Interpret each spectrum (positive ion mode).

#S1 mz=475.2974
57.0703 | 263 = C4H9+; 71.0600 | 57;
87.0129 | 61; 176.9435 | 59;
192.8206 | 59; 225.9558 | 62;
251.0470 | 852 = C12H12O4P+; 307.1088 | 684 = C16H20O4P+;
363.1720 | 999 = C20H28O4P+
ID: [M+H]+ of C28H43O4P; best candidate, uncertain: bis(2,4-ditert-butylphenyl) hydrogen phosphate, CC(C)(C)c1ccc(OP(=O)(O)Oc2ccc(C(C)(C)C)cc2C(C)(C)C)c(C(C)(C)C)c1. Confidence 0.56. Eluted at 7.7 min.
Candidates for C28H43O4P [M+H]+, with the chance of each: bis(2,4-ditert-butylphenyl) hydrogen phosphate, CC(C)(C)c1ccc(OP(=O)(O)Oc2ccc(C(C)(C)C)cc2C(C)(C)C)c(C(C)(C)C)c1, p=56%; not listed, p=44%

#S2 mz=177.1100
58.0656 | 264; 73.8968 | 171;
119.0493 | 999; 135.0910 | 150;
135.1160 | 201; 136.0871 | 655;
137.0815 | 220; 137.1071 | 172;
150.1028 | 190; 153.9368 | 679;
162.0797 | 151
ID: Unknown. Eluted at 7.7 min.

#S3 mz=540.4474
57.0704 | 129 = C4H9+; 60.9171 | 49;
71.0859 | 272 = C5H11+; 85.1013 | 201 = C6H13+;
89.0598 | 999; 117.0914 | 66 = C6H13O2+;
133.0858 | 381; 177.1122 | 88;
332.3676 | 58; 479.3350 | 60
ID: [M+NH4]+ of C28H58O8; a weak lead is CCCCCCCCCCCCCCOCCOCCOCCOCCOCCOCCOCCO or something close to it. Likely class: Organooxygen compounds. Confidence 0.61. Eluted at 7.9 min.
Candidates for C28H58O8 [M+NH4]+, with the chance of each: CCCCCCCCCCCCCCOCCOCCOCCOCCOCCOCCOCCO, p=61%; not listed, p=39%

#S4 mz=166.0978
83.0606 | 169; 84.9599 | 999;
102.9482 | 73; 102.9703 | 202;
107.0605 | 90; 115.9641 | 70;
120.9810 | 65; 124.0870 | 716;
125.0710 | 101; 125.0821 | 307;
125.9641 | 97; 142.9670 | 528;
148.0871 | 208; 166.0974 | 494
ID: Likely formula C8H11N3O ([M+H]+, ion C8H12N3O+). Eluted at 7.9 min.

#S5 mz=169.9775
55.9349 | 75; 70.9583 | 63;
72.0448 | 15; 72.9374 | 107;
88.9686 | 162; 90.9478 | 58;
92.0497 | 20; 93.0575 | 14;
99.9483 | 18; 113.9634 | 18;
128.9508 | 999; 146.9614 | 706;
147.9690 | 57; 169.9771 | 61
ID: Likely inorganic or metal-containing ion. Confidence 0.80. Eluted at 7.9 min.

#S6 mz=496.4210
57.0704 | 126 = C4H9+; 71.0859 | 277 = C5H11+;
85.1016 | 77 = C6H13+; 89.0598 | 999;
133.0860 | 330; 177.1117 | 76;
274.7180 | 54; 412.4328 | 61
ID: [M+NH4]+ of C26H54O7; a weak lead is 3,6,9,12,15,18-Hexaoxadotriacontan-1-ol, CCCCCCCCCCCCCCOCCOCCOCCOCCOCCOCCO or something close to it. Confidence 0.58. Eluted at 7.9 min.
Candidates for C26H54O7 [M+NH4]+, with the chance of each: 3,6,9,12,15,18-Hexaoxadotriacontan-1-ol, CCCCCCCCCCCCCCOCCOCCOCCOCCOCCOCCO, p=58%; not listed, p=42%

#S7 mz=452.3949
57.0704 | 129 = C4H9+; 71.0859 | 156 = C5H11+;
89.0598 | 999; 123.8752 | 73;
133.0862 | 392; 276.8254 | 76;
438.2883 | 83
ID: [M+NH4]+ of C24H50O6; a weak lead is CCCCCCCCCCCCCCOCCOCCOCCOCCOCCO or something close to it. Likely class: Organooxygen compounds. Confidence 0.50. Eluted at 7.9 min.
Candidates for C24H50O6 [M+NH4]+, with the chance of each: CCCCCCCCCCCCCCOCCOCCOCCOCCOCCO, p=50%; not listed, p=50%

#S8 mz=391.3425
57.0703 | 314 = C4H9+; 71.0859 | 263 = C5H11+;
85.1012 | 99 = C6H13+; 89.0597 | 999;
117.1547 | 53; 117.9172 | 57;
126.0415 | 59; 133.0858 | 307;
154.0879 | 54; 195.1229 | 64 = C8H19O5+
ID: [M+H]+ of C22H46O5; a weak lead is 2-[2-[2-(2-tetradecoxyethoxy)ethoxy]ethoxy]ethanol, CCCCCCCCCCCCCCOCCOCCOCCOCCO or something close to it. Likely class: Organooxygen compounds. Confidence 0.64. Eluted at 8.0 min.
Candidates for C22H46O5 [M+H]+, with the chance of each: 2-[2-[2-(2-tetradecoxyethoxy)ethoxy]ethoxy]ethanol, CCCCCCCCCCCCCCOCCOCCOCCOCCO, p=64%; not listed, p=36%

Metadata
Source given for the study: C57BL/6N
Acquired on: Q Exactive
Time: pre sleep deprivation
Latitude and longitude as deposited: 42.06 N, 87.67 W
Extract: methanol-water (1:1)
Method: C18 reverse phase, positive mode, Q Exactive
Data set: ONR Primary - Stool
MassIVE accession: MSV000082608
